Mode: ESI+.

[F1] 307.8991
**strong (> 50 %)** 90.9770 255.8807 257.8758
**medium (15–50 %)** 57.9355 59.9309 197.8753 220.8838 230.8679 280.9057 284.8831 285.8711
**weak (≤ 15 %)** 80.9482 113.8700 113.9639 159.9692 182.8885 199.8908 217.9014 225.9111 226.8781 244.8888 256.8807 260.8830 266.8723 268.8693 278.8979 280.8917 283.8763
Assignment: Reads as inorganic or metal-containing ion. Confidence 0.80. Elutes at 8.4 min.

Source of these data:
Sample origin: Homo sapiens
Instrument: Q Exactive
Sample: material: blood plasma
Title: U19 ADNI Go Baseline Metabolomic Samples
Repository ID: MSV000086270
